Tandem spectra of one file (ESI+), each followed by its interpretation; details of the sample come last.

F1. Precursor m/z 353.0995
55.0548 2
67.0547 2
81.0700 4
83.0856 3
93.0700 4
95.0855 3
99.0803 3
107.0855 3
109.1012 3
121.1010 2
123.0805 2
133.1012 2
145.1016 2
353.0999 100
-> Ion formula probably C18H18NaO6+. A better scan would help confirm this. Retention time: 296 s.
Annotated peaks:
55.0548: C4H7+
67.0547: C5H7+
81.0700: C6H9+
83.0856: C6H11+
93.0700: C7H9+
95.0855: C7H11+
99.0803: C6H11O+
107.0855: C8H11+
109.1012: C8H13+
121.1010: C9H13+
123.0805: C8H11O+
133.1012: C10H13+
145.1016: C11H13+
353.0999: C18H18NaO6+ (precursor)

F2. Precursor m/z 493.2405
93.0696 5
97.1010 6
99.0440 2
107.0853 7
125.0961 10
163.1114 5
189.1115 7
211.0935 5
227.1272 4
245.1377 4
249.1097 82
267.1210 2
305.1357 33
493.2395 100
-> Likely formula C24H38O9 ([M+Na]+, ion C24H38NaO9+). Retention time: 298 s.
Annotated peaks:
93.0696: C7H9+
97.1010: C7H13+
107.0853: C8H11+
125.0961: C8H13O+
163.1114: C11H15O+
189.1115: C9H17O4+
211.0935: C9H16NaO4+
227.1272: C12H19O4+
245.1377: C12H21O5+
249.1097: C12H18NaO4+
305.1357: C15H22NaO5+
493.2395: C24H38NaO9+ (precursor)

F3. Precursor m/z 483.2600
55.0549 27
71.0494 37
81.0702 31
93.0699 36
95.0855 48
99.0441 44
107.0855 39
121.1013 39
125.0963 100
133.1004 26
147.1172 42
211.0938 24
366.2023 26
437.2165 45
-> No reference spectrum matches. Tentative formulas, best first: C25H39O9+ 0.13. Small ions: 147.1172 C11H15+, 125.0963 C8H13O+, 121.1013 C9H13+, 107.0855 C8H11+, 99.0441 C5H7O2+, 95.0855 C7H11+, 93.0699 C7H9+, 81.0702 C6H9+, 71.0494 C4H7O+. Retention time: 306 s.

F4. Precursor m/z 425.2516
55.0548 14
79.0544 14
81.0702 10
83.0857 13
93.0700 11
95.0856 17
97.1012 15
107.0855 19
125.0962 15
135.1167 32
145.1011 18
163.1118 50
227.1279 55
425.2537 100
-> Likely formula C23H36O7 ([M+H]+, ion C23H37O7+). Retention time: 292 s.
Annotated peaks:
55.0548: C4H7+
79.0544: C6H7+
81.0702: C6H9+
83.0857: C6H11+
93.0700: C7H9+
95.0856: C7H11+
97.1012: C7H13+
107.0855: C8H11+
125.0962: C8H13O+
135.1167: C10H15+
145.1011: C11H13+
163.1118: C11H15O+
227.1279: C12H19O4+
425.2537: C23H37O7+ (precursor)

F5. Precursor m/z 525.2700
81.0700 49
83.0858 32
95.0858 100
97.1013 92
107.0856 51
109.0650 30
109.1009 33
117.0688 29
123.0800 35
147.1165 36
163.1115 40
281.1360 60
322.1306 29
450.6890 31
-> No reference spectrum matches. Tentative formulas, best first: C28H37N4O6+ 0.13. Small ions: 163.1115 C11H15O+, 147.1165 C11H15+, 109.1009 C8H13+, 109.0650 C7H9O+, 107.0856 C8H11+, 97.1013 C7H13+, 95.0858 C7H11+, 83.0858 C6H11+, 81.0700 C6H9+. Retention time: 311 s.

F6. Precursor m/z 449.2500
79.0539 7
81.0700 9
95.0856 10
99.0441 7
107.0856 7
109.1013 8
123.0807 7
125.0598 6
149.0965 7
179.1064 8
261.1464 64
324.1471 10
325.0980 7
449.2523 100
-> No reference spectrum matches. Tentative formulas, best first: C23H38NaO7+ 0.17. Small ions: 149.0965 C10H13O+, 125.0598 C7H9O2+, 123.0807 C8H11O+, 109.1013 C8H13+, 107.0856 C8H11+, 99.0441 C5H7O2+, 95.0856 C7H11+, 81.0700 C6H9+, 79.0539 C6H7+. Retention time: 295 s.

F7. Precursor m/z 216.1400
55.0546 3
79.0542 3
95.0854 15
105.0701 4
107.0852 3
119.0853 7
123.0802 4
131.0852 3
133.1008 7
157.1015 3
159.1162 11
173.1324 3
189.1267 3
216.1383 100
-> Ion formula probably C14H18NO+. Retention time: 311 s.
Annotated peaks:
55.0546: C4H7+
79.0542: C6H7+
95.0854: C7H11+
105.0701: C8H9+
107.0852: C8H11+
119.0853: C9H11+ (loss of C5H7NO)
123.0802: C8H11O+ (loss of C6H7N)
131.0852: C10H11+ (loss of C4H7NO)
133.1008: C10H13+ (loss of C4H5NO)
157.1015: C12H13+ (loss of C2H5NO)
159.1162: C12H15+ (loss of C2H3NO)
173.1324: C13H17+ (loss of HNCO)
189.1267: C13H17O+ (loss of HCN)
216.1383: C14H18NO+ (precursor)

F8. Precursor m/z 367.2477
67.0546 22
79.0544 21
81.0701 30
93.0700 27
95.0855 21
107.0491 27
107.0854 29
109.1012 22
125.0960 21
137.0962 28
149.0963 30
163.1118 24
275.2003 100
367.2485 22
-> Tentatively the lipid MG 18:4;O (C21H34O5, [M+H]+). Retention time: 292 s.
Annotated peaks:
67.0546: C5H7+
79.0544: C6H7+
81.0701: C6H9+
93.0700: C7H9+
95.0855: C7H11+
107.0491: C7H7O+
107.0854: C8H11+
109.1012: C8H13+
125.0960: C8H13O+
137.0962: C9H13O+
149.0963: C10H13O+
163.1118: C11H15O+
275.2003: C18H27O2+ (loss of C3H8O3)
367.2485: C21H35O5+ (precursor)

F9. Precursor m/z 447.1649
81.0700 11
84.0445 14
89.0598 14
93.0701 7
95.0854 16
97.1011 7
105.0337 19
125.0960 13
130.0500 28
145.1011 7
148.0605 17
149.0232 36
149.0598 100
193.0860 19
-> Ion formula probably C23H27O9+. Retention time: 294 s.
Annotated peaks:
81.0700: C6H9+
89.0598: C4H9O2+
93.0701: C7H9+
95.0854: C7H11+
97.1011: C7H13+
105.0337: C7H5O+
125.0960: C8H13O+
145.1011: C11H13+
149.0232: C8H5O3+
149.0598: C9H9O2+
193.0860: C11H13O3+
Possible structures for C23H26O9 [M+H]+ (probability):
9% O=C(OCCOCCOC(=O)c1ccccc1C(=O)OCCOCCO)c1ccccc1 (in silico)
3% O=C(OCCOCCOCCOCCOC(=O)c1ccccc1C(=O)O)c1ccccc1 (in silico)
88% other

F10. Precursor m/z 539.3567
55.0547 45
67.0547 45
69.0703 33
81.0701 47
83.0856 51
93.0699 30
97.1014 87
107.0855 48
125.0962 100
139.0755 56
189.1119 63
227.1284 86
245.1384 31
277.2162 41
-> Ion formula probably C30H51O8+. A better scan would help confirm this. Retention time: 310 s.
Annotated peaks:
55.0547: C4H7+
67.0547: C5H7+
69.0703: C5H9+
81.0701: C6H9+
83.0856: C6H11+
93.0699: C7H9+
97.1014: C7H13+
107.0855: C8H11+
125.0962: C8H13O+
139.0755: C8H11O2+
189.1119: C9H17O4+
227.1284: C12H19O4+
245.1384: C12H21O5+
277.2162: C18H29O2+

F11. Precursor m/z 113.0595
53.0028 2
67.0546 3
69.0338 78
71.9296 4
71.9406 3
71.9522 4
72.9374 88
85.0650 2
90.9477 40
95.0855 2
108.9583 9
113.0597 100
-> The ion is C6H9O2+. Retention time: 293 s.

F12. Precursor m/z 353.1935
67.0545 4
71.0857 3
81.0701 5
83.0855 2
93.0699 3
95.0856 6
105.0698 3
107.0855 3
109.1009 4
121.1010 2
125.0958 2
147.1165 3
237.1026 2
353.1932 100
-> Ion formula probably C17H30NaO6+. This ion alone may not settle the call. Retention time: 303 s.
Annotated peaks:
67.0545: C5H7+
71.0857: C5H11+
81.0701: C6H9+
83.0855: C6H11+
93.0699: C7H9+
95.0856: C7H11+
105.0698: C8H9+
107.0855: C8H11+
109.1009: C8H13+
121.1010: C9H13+
125.0958: C8H13O+
147.1165: C11H15+
353.1932: C17H30NaO6+ (precursor)

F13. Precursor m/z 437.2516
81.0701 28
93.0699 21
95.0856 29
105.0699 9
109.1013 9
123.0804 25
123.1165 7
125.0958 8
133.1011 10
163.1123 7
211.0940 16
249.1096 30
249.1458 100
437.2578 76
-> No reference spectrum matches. No formula scored well. Small ions: 163.1123 C11H15O+, 133.1011 C10H13+, 125.0958 C8H13O+, 123.1165 C9H15+, 123.0804 C8H11O+, 109.1013 C8H13+, 105.0699 C8H9+, 95.0856 C7H11+, 93.0699 C7H9+, 81.0701 C6H9+. Retention time: 303 s.

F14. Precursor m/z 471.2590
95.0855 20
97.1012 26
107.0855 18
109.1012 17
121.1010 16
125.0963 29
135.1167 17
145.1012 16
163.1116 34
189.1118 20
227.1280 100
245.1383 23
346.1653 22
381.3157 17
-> Likely formula C24H38O9 ([M+H]+, ion C24H39O9+). Retention time: 304 s.
Annotated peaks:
95.0855: C7H11+
97.1012: C7H13+
107.0855: C8H11+
109.1012: C8H13+
121.1010: C9H13+
125.0963: C8H13O+
135.1167: C10H15+
145.1012: C11H13+
163.1116: C11H15O+
189.1118: C9H17O4+
227.1280: C12H19O4+
245.1383: C12H21O5+

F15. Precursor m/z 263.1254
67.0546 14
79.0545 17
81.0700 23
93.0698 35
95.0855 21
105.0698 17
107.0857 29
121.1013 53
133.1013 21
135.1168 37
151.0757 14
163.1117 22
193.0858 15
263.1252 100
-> Ion formula probably C13H20NaO4+. This ion alone may not settle the call. Retention time: 291 s.
Annotated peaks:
67.0546: C5H7+
79.0545: C6H7+
81.0700: C6H9+
93.0698: C7H9+
95.0855: C7H11+
105.0698: C8H9+
107.0857: C8H11+
121.1013: C9H13+
133.1013: C10H13+
135.1168: C10H15+
151.0757: C9H11O2+
163.1117: C11H15O+
193.0858: C11H13O3+ (loss of C2H7NaO)
263.1252: C13H20NaO4+ (precursor)

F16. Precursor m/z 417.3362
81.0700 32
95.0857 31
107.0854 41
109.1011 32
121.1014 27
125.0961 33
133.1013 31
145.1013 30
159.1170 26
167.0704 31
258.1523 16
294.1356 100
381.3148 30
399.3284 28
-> The ion is C27H45O3+. Likely class: Steroids and steroid derivatives. Retention time: 295 s.
Annotated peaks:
81.0700: C6H9+
95.0857: C7H11+
107.0854: C8H11+
109.1011: C8H13+
121.1014: C9H13+
125.0961: C8H13O+
133.1013: C10H13+
145.1013: C11H13+
159.1170: C12H15+
167.0704: C9H11O3+
381.3148: C27H41O+ (loss of 2 H2O)
Possible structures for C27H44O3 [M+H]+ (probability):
30% Secalciferol, C=C1CCC(O)CC1=CC=C1CCCC2(C)C1CCC2C(C)CCC(O)C(C)(C)O
7% Calcitriol, C=C1C(=CC=C2CCCC3(C)C2CCC3C(C)CCCC(C)(C)O)CC(O)CC1O
6% 20S,23-dihydroxycholecalciferol, C=C1CCC(O)CC1=CC=C1CCCC2(C)C1CCC2C(C)(O)CC(O)CC(C)C
6% C=C1CCC(O)CC1=CC=C1CCCC2(C)C1CCC2C(C)CCCC(C)C(O)O
6% C=C1CCC(O)CC1=CC=C1CCCC2(C)C1CCC2C(C)CCCC(C)(O)CO
45% other

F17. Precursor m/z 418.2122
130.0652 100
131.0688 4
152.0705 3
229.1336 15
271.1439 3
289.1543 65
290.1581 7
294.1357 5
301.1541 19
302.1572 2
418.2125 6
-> Likely formula C25H27N3O3 ([M+H]+, ion C25H28N3O3+). Retention time: 309 s.
Annotated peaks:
130.0652: C9H8N+
229.1336: C14H17N2O+
289.1543: C16H21N2O3+
301.1541: C17H21N2O3+
418.2125: C25H28N3O3+ (precursor)

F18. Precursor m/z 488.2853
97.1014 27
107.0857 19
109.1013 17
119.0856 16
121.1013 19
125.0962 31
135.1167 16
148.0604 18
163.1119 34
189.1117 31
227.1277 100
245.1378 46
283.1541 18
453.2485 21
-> Ion formula probably C24H42NO9+. This ion alone may not settle the call. Retention time: 300 s.
Annotated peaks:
97.1014: C7H13+
107.0857: C8H11+
109.1013: C8H13+
119.0856: C9H11+
121.1013: C9H13+
125.0962: C8H13O+
135.1167: C10H15+
163.1119: C11H15O+
189.1117: C9H17O4+
227.1277: C12H19O4+
245.1378: C12H21O5+
283.1541: C15H23O5+
453.2485: C24H37O8+ (loss of H2O + NH3)

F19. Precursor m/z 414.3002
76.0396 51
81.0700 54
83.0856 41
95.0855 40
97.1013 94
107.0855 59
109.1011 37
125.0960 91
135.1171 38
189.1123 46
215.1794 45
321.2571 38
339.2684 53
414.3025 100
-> Ion formula probably C26H40NO3+. Retention time: 307 s.
Annotated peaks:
76.0396: C2H6NO2+
81.0700: C6H9+
83.0856: C6H11+
95.0855: C7H11+
97.1013: C7H13+
107.0855: C8H11+
109.1011: C8H13+
125.0960: C8H13O+
135.1171: C10H15+
215.1794: C16H23+
321.2571: C24H33+ (loss of C2H7NO3)
339.2684: C24H35O+ (loss of C2H5NO2)
414.3025: C26H40NO3+ (precursor)

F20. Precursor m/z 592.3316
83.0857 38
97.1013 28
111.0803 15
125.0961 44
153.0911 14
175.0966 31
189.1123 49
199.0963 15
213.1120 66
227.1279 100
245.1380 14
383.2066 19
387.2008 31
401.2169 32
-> Ion formula probably C28H50NO12+. Retention time: 312 s.
Annotated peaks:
83.0857: C6H11+
97.1013: C7H13+
111.0803: C7H11O+
125.0961: C8H13O+
153.0911: C9H13O2+
175.0966: C8H15O4+
189.1123: C9H17O4+
199.0963: C10H15O4+
213.1120: C11H17O4+
227.1279: C12H19O4+
245.1380: C12H21O5+
383.2066: C20H31O7+
387.2008: C19H31O8+
401.2169: C20H33O8+

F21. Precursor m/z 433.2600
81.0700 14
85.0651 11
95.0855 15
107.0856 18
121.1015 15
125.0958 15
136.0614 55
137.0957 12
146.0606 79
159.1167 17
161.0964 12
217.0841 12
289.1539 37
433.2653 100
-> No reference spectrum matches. No formula scored well. Small ions: 159.1167 C12H15+, 137.0957 C9H13O+, 136.0614 C5H6N5+, 125.0958 C8H13O+, 121.1015 C9H13+, 107.0856 C8H11+, 95.0855 C7H11+, 85.0651 C5H9O+, 81.0700 C6H9+. Commonly read as 136.0614 (protonated adenine), though other structures fit. Retention time: 306 s.

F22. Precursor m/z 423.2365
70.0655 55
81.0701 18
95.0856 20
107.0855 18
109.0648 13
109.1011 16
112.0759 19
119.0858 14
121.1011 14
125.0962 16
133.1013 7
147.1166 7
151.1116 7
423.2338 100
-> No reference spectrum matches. No formula scored well. Small ions: 151.1116 C10H15O+, 147.1166 C11H15+, 133.1013 C10H13+, 125.0962 C8H13O+, 121.1011 C9H13+, 119.0858 C9H11+, 112.0759 C6H10NO+, 109.1011 C8H13+, 109.0648 C7H9O+, 107.0855 C8H11+, 95.0856 C7H11+, 81.0701 C6H9+, 70.0655 C4H8N+. Commonly read as 70.0655 (proline immonium), though other structures fit. Retention time: 299 s.

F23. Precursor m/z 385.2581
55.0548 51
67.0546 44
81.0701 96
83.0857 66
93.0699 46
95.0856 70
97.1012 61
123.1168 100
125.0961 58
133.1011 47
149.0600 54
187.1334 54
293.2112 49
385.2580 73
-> Ion formula probably C21H37O6+. Retention time: 292 s.
Annotated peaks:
55.0548: C4H7+
67.0546: C5H7+
81.0701: C6H9+
83.0857: C6H11+
93.0699: C7H9+
95.0856: C7H11+
97.1012: C7H13+
123.1168: C9H15+
125.0961: C8H13O+
133.1011: C10H13+
149.0600: C9H9O2+
187.1334: C10H19O3+
293.2112: C18H29O3+ (loss of C3H8O3)
385.2580: C21H37O6+ (precursor)

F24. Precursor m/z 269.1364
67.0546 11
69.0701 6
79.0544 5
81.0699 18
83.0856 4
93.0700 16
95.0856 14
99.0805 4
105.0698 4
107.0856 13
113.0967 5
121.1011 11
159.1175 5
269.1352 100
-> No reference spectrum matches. No formula scored well. Small ions: 121.1011 C9H13+, 113.0967 C7H13O+, 107.0856 C8H11+, 105.0698 C8H9+, 99.0805 C6H11O+, 95.0856 C7H11+, 93.0700 C7H9+, 83.0856 C6H11+, 81.0699 C6H9+, 79.0544 C6H7+, 69.0701 C5H9+, 67.0546 C5H7+. Retention time: 305 s.

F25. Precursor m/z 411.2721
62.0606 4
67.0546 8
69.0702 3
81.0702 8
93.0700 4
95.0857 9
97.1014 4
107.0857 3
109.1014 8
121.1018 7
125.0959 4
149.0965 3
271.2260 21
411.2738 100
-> Likely formula C23H38O6 ([M+H]+, ion C23H39O6+). A better scan would help confirm this. Retention time: 312 s.
Annotated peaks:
67.0546: C5H7+
69.0702: C5H9+
81.0702: C6H9+
93.0700: C7H9+
95.0857: C7H11+
97.1014: C7H13+
107.0857: C8H11+
109.1014: C8H13+
121.1018: C9H13+
125.0959: C8H13O+
149.0965: C10H13O+
271.2260: C16H31O3+
411.2738: C23H39O6+ (precursor)

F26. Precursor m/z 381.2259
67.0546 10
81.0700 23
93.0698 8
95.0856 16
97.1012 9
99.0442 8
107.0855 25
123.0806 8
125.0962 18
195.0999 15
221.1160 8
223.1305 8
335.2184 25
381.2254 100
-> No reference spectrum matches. No formula scored well. Small ions: 125.0962 C8H13O+, 123.0806 C8H11O+, 107.0855 C8H11+, 99.0442 C5H7O2+, 97.1012 C7H13+, 95.0856 C7H11+, 93.0698 C7H9+, 81.0700 C6H9+, 67.0546 C5H7+. Retention time: 310 s.

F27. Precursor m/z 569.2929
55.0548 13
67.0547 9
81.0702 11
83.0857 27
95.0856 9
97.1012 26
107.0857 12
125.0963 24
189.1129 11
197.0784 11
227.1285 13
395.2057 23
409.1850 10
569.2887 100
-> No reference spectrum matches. No formula scored well. Small ions: 125.0963 C8H13O+, 107.0857 C8H11+, 97.1012 C7H13+, 95.0856 C7H11+, 83.0857 C6H11+, 81.0702 C6H9+, 67.0547 C5H7+, 55.0548 C4H7+. Retention time: 304 s.

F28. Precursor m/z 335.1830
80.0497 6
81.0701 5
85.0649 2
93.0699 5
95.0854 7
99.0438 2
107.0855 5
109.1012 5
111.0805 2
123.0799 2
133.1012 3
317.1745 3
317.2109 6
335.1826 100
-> Ion formula probably C17H28NaO5+. This ion alone may not settle the call. Retention time: 300 s.
Annotated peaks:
81.0701: C6H9+
85.0649: C5H9O+
93.0699: C7H9+
95.0854: C7H11+
99.0438: C5H7O2+
107.0855: C8H11+
109.1012: C8H13+
111.0805: C7H11O+
123.0799: C8H11O+
133.1012: C10H13+
335.1826: C17H28NaO5+ (precursor)

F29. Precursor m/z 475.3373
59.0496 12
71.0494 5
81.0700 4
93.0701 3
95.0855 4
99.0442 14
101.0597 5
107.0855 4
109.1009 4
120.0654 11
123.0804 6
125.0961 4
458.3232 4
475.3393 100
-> Likely formula C27H48O5 ([M+Na]+, ion C27H48NaO5+). This ion alone may not settle the call. Retention time: 303 s.
Annotated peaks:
59.0496: C3H7O+
71.0494: C4H7O+
81.0700: C6H9+
93.0701: C7H9+
95.0855: C7H11+
99.0442: C5H7O2+
101.0597: C5H9O2+
107.0855: C8H11+
109.1009: C8H13+
123.0804: C8H11O+
125.0961: C8H13O+
475.3393: C27H48NaO5+ (precursor)

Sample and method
Organism or sample type: Homo sapiens
Instrument: Q Exactive
Study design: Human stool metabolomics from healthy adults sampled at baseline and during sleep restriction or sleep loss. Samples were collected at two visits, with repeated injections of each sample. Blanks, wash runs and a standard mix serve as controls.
Sample: method: C18 reverse phase, positive mode, Q Exactive; extract: ethanol-water (9:1); time: visit 1; treatment: sleep restriction/sleep loss; material: stool
Dataset: ONR Primary - Stool
Repository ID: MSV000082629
